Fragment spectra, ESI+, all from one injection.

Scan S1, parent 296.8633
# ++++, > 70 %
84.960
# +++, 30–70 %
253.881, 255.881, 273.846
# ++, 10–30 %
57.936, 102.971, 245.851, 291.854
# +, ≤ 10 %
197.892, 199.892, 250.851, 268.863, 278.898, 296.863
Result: Reads as inorganic or metal-containing ion. Eluted at 839 s.

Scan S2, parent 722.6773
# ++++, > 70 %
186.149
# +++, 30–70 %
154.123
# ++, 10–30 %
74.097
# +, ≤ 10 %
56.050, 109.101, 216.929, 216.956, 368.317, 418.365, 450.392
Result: Low-mass fragments fit 154.123 C9H16NO+, 74.097 C4H12N+. Candidate ion formulas, none certain: C44H88N3O4+ (61% of fragment height). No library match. Eluted at 818 s.

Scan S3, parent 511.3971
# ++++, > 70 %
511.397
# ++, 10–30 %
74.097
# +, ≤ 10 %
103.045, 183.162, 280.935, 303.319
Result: Ion formula C28H56NaO6+; adduct and structure open. Another ion of the same compound would help confirm this. Eluted at 685 s.

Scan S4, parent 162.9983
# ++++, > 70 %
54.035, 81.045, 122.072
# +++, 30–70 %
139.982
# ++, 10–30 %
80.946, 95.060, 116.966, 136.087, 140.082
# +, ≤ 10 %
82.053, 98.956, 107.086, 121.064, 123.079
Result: Reads as inorganic or metal-containing ion. A better scan would help confirm this. Eluted at 841 s.

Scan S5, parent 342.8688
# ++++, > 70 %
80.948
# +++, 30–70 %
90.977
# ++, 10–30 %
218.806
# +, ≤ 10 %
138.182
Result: Reads as inorganic or metal-containing ion. Eluted at 755 s.

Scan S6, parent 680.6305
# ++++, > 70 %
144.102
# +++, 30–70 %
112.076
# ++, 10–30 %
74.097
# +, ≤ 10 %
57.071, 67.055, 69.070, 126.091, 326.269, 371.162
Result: Low-mass fragments fit 144.102 C7H14NO2+, 126.091 C7H12NO+, 112.076 C6H10NO+, 74.097 C4H12N+, 69.070 C5H9+. Candidate ion formulas, none certain: C41H82N3O4+ (89% of fragment height). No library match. Eluted at 762 s.

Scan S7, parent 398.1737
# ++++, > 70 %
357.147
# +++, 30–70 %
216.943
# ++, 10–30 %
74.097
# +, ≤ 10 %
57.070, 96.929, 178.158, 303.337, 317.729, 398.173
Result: Low-mass fragments fit 74.097 C4H12N+, 57.070 C4H9+. No formula scored well. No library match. Eluted at 683 s.

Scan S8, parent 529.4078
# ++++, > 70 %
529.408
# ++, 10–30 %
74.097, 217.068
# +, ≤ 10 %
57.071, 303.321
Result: Ion formula C28H58NaO7+; adduct and structure open. Another ion of the same compound would help confirm this. Eluted at 682 s.

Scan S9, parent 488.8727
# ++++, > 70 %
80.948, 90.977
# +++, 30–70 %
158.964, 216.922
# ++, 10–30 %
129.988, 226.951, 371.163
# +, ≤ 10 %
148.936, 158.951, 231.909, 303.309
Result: Reads as inorganic or metal-containing ion. Eluted at 790 s.

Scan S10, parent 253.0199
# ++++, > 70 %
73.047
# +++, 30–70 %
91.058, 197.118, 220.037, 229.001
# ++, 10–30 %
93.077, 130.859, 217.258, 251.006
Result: Reads as siloxane background ion. A better scan would help confirm this. Eluted at 852 s.

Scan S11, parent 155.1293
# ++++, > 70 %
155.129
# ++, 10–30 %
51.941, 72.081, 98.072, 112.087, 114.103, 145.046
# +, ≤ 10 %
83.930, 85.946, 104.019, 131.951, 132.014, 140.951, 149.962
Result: Ion formula C7H15N4+; adduct and structure open. Eluted at 864 s.

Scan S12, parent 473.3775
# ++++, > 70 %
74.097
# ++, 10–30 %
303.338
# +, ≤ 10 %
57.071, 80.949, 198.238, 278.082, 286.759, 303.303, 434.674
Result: Low-mass fragments fit 74.097 C4H12N+. Candidate ion formulas, none certain: C26H53N2O3S+ (32% of fragment height). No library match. Eluted at 807 s.

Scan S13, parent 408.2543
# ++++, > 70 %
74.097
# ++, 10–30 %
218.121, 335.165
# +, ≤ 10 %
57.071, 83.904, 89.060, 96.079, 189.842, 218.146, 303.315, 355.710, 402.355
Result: Low-mass fragments fit 89.060 C4H9O2+, 74.097 C4H12N+. Candidate ion formulas, none certain: C26H34NO3+ (43% of fragment height). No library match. Eluted at 691 s.

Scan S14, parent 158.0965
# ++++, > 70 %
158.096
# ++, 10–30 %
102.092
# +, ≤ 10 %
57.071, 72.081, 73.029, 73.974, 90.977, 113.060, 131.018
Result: Best ion formula, uncertain: C11H12N+. May be an in-source fragment. Eluted at 710 s.

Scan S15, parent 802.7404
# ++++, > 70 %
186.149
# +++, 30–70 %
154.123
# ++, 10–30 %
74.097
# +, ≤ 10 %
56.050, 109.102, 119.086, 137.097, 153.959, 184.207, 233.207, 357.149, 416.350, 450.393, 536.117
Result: Low-mass fragments fit 154.123 C9H16NO+, 109.102 C8H13+, 74.097 C4H12N+. No formula scored well. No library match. Eluted at 745 s.

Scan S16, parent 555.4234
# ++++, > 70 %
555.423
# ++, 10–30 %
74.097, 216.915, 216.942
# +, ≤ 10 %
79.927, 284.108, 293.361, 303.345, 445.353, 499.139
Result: Ion formula C30H60NaO7+; adduct and structure open. Another ion of the same compound would help confirm this. Eluted at 684 s.

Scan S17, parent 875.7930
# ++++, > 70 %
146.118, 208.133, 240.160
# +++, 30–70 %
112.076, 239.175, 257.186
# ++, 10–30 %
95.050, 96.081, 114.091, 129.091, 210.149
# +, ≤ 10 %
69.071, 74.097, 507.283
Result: Low-mass fragments fit 146.118 C7H16NO2+, 129.091 C7H13O2+, 114.091 C6H12NO+, 112.076 C6H10NO+, 96.081 C6H10N+, 95.050 C6H7O+. No formula scored well. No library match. Eluted at 732 s.

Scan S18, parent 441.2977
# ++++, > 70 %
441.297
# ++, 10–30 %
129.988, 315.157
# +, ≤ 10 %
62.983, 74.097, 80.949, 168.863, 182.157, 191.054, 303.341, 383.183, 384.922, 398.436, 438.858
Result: Best ion formula, uncertain: C26H42NaO4+. A better scan would help confirm this. Eluted at 712 s.

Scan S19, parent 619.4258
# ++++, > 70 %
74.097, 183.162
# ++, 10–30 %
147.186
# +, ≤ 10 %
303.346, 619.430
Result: Low-mass fragments fit 74.097 C4H12N+. Candidate ion formulas, none certain: C42H55N2O2+ (75% of fragment height). The first would be C42H54N2O2 as [M+H]+. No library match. Eluted at 678 s.

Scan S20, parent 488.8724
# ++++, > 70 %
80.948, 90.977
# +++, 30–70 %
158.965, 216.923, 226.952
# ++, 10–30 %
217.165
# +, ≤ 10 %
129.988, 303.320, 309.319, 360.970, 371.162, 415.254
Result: Reads as inorganic or metal-containing ion. Eluted at 825 s.

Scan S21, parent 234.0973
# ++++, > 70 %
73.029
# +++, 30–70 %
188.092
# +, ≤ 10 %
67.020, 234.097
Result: C9H16NO6+; most likely C9H15NO6 as [M+H]+. No structure assigned. Eluted at 719 s.
Peak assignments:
m/z 73.029 C3H5O2+
m/z 188.092 C8H14NO4+ (CH2O2 lost)
m/z 234.097 precursor

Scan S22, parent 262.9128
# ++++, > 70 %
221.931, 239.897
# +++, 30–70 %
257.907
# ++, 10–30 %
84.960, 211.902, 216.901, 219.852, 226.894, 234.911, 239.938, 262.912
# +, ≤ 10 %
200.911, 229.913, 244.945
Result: Reads as inorganic or metal-containing ion. Eluted at 839 s.

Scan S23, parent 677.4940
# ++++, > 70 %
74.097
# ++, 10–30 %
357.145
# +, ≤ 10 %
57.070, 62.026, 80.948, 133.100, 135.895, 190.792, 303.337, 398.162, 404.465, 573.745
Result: Low-mass fragments fit 74.097 C4H12N+. Candidate ion formulas, none certain: C35H69N2O10+ (46% of fragment height). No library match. Eluted at 745 s.

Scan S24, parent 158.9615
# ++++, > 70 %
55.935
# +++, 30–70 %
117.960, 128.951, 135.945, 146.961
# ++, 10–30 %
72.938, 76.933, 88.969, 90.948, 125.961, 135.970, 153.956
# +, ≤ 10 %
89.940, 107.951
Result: Reads as inorganic or metal-containing ion. Eluted at 838 s.

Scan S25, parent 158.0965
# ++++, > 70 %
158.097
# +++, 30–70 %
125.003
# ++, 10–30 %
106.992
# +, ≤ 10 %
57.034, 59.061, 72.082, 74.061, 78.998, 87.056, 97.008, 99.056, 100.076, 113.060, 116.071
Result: No formula scored well. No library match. Eluted at 854 s.

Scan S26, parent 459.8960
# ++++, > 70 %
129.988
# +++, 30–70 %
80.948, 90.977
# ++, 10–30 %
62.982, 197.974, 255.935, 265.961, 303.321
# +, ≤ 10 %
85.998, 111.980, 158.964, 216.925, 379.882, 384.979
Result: Reads as inorganic or metal-containing ion. Eluted at 813 s.

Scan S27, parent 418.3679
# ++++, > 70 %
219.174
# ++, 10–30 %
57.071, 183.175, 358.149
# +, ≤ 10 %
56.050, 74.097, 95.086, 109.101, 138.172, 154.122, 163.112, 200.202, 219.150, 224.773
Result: Best ion formula, uncertain: C27H48NO2+. Eluted at 690 s.
Peak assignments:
m/z 57.071 C4H9+
m/z 95.086 C7H11+
m/z 109.101 C8H13+
m/z 163.112 C11H15O+
m/z 183.175 C12H23O+
m/z 200.202 C12H26NO+
m/z 219.174 C15H23O+

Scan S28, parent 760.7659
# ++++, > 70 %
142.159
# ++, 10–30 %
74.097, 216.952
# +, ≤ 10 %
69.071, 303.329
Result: Low-mass fragments fit 142.159 C9H20N+, 74.097 C4H12N+, 69.071 C5H9+. No formula scored well. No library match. Eluted at 714 s.

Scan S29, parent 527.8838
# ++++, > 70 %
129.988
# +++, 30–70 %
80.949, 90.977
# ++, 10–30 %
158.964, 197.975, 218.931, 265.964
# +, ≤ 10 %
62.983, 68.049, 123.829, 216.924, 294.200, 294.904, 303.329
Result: Reads as inorganic or metal-containing ion. Eluted at 828 s.

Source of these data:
Source given for the study: environmental samples
Instrument: Q Exactive HF
Preparation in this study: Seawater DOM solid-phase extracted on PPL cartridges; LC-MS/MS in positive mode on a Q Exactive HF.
Sample: extract: PPL solid-phase extraction; material: seawater dissolved organic matter; setting: ocean cast 43; method: LC-MS/MS positive mode, Q Exactive HF
Study: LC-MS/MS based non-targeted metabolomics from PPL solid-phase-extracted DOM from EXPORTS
